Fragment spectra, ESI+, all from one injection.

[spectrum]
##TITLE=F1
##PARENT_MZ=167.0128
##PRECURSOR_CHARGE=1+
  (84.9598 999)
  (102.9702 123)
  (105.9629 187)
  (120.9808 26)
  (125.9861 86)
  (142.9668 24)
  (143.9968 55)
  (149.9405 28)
Likely inorganic or metal-containing ion. RT 1.6 min.

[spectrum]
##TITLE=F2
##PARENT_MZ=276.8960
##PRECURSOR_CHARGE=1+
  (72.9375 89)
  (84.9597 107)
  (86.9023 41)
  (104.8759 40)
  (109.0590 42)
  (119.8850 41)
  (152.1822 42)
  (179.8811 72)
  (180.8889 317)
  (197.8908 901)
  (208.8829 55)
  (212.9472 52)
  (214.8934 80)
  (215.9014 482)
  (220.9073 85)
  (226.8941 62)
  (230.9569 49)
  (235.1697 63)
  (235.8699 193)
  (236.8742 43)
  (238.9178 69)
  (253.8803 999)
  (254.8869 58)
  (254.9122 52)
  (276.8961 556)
Likely inorganic or metal-containing ion. RT 1.7 min.

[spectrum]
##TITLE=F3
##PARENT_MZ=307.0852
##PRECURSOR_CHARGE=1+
  (51.0402 9)
  (65.0389 46) C5H5+
  (84.0444 12)
  (93.0333 42) C6H5O+
  (108.0439 16)
  (111.9982 10)
  (113.8960 11)
  (113.9226 10)
  (120.0445 83) C7H6NO+ (piece *c1ccc(NC=O)cc1)
  (122.0713 25) C6H8N3+ (piece *Nc1nc(C)cc(C)n1)
  (123.0789 128) C6H9N3+•
  (124.0870 321) C6H10N3+ (piece *Nc1nc(C)cc(C)n1)
  (136.0389 109) C7H6NO2+
  (138.0550 16)
  (148.0506 85) C7H6N3O+
  (184.0061 249) C7H6NO3S+ (piece *S(=O)(=O)c1ccc(NC=O)cc1)
  (186.0331 14)
  (204.0439 464) C6H10N3O3S+
  (241.1083 173) C13H13N4O+ (H2O2S lost)
  (307.0851 999) C13H15N4O3S+ (precursor)
[M+H]+ of C13H14N4O3S, probably Cc1cc(C)nc(NS(=O)(=O)c2ccc(NC=O)cc2)n1. Class: Benzene and substituted derivatives. RT 2.3 min.
Candidates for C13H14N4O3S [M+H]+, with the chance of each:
Cc1cc(C)nc(NS(=O)(=O)c2ccc(NC=O)cc2)n1 (73%)
something else (27%)

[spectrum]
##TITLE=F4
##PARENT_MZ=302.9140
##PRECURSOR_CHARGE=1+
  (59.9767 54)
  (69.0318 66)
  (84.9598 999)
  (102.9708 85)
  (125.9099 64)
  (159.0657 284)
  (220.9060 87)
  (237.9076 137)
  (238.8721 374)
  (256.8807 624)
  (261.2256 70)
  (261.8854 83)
Likely inorganic or metal-containing ion. RT 2.1 min.

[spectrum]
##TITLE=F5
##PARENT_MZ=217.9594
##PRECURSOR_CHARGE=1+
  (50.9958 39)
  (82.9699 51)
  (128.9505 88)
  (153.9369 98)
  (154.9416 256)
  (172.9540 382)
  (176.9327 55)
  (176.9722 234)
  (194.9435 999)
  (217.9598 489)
Likely inorganic or metal-containing ion. RT 2.3 min.

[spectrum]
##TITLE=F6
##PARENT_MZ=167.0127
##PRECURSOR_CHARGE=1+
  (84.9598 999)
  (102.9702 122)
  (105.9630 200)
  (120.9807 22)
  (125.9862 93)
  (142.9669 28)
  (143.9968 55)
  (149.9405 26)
Likely inorganic or metal-containing ion. RT 1.1 min.

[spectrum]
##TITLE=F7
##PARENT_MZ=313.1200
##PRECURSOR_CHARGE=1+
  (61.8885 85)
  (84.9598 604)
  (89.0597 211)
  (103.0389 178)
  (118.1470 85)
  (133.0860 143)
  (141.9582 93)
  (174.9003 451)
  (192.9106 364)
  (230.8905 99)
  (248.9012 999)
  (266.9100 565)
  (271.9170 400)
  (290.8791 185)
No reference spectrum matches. No confident formula. By mass alone: 133.0860 C6H13O3+, 103.0389 C4H7O3+, 89.0597 C4H9O2+. Often a marker: 89.0597 (polyethylene glycol unit); isomers are possible. RT 1.9 min.

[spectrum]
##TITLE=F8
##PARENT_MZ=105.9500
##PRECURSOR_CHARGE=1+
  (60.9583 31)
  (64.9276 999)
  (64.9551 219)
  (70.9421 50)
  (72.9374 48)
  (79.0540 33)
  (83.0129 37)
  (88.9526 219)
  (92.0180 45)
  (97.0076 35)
Likely inorganic or metal-containing ion. RT 1.7 min.

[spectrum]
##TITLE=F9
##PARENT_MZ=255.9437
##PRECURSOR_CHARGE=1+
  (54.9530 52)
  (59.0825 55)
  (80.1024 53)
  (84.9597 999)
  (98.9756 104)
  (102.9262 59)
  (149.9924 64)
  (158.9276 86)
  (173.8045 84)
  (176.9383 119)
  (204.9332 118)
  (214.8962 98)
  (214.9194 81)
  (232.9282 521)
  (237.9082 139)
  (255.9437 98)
Likely inorganic or metal-containing ion. RT 1.6 min.

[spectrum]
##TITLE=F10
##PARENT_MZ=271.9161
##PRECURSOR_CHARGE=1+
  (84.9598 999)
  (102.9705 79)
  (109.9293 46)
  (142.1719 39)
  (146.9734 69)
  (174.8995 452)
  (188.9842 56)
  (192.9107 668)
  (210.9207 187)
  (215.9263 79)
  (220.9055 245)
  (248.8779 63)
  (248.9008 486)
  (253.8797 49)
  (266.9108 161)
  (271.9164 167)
Likely inorganic or metal-containing ion. RT 1.7 min.

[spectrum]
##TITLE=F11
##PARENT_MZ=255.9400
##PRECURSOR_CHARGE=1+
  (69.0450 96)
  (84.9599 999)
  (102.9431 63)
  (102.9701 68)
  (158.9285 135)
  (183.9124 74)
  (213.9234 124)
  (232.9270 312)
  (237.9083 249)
Likely inorganic or metal-containing ion. RT 0.8 min.

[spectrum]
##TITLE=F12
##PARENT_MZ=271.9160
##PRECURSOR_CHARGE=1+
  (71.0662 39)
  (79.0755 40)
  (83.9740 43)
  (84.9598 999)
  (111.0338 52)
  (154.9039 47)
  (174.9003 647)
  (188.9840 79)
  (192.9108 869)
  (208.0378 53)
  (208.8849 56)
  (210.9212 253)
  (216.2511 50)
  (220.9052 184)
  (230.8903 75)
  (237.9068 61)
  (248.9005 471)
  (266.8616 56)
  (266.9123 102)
Likely inorganic or metal-containing ion. RT 1.2 min.

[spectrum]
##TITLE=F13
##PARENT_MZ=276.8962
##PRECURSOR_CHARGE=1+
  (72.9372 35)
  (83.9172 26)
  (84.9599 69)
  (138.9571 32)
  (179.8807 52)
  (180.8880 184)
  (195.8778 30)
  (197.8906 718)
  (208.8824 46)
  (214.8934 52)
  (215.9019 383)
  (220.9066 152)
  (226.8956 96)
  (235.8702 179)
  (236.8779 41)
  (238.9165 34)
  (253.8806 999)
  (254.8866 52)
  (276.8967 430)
Likely inorganic or metal-containing ion. RT 1.2 min.

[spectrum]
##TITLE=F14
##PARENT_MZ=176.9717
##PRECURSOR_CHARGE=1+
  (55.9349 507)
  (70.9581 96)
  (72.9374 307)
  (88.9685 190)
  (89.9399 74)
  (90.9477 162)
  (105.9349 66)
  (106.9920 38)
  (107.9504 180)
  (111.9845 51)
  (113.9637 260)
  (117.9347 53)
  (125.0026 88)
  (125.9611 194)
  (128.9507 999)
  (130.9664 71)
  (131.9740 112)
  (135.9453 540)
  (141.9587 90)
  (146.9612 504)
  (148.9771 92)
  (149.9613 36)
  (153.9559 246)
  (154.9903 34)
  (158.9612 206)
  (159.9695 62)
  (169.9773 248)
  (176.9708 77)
Likely inorganic or metal-containing ion. RT 1.7 min.

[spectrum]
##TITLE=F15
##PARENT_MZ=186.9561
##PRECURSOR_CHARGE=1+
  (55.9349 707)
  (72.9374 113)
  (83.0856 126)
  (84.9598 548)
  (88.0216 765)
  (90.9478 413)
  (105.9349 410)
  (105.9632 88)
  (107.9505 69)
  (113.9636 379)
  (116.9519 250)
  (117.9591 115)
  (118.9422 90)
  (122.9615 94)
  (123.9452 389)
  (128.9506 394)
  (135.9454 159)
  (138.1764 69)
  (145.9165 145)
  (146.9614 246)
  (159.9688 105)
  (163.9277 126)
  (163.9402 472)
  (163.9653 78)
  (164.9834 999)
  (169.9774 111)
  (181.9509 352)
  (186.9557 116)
Likely inorganic or metal-containing ion. RT 1.2 min.

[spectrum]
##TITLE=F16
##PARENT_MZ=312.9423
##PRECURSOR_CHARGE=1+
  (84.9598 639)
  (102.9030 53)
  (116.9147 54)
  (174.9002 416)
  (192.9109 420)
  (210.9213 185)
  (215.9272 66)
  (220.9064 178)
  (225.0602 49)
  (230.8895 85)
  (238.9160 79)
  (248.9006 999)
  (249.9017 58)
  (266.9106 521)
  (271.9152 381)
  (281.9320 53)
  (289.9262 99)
Likely inorganic or metal-containing ion. RT 2.3 min.

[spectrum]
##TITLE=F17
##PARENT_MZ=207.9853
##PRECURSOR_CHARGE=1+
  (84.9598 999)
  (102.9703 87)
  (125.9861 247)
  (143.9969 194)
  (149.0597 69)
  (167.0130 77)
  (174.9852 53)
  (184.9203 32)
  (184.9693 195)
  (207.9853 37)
Likely inorganic or metal-containing ion. RT 0.9 min.

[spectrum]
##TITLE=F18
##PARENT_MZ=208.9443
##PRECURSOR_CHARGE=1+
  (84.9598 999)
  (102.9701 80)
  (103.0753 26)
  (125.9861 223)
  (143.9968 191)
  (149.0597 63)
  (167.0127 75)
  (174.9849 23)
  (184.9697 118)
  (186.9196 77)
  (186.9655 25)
Likely inorganic or metal-containing ion. RT 1.4 min.

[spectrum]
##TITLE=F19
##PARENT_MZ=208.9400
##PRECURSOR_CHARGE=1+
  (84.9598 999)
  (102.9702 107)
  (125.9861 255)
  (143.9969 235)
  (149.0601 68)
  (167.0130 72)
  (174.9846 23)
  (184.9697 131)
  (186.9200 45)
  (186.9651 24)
Likely inorganic or metal-containing ion. RT 0.8 min.

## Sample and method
Acquired on: Q Exactive
Run type: blank
Method: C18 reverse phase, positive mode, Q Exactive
Data set: ONR Primary - plasma
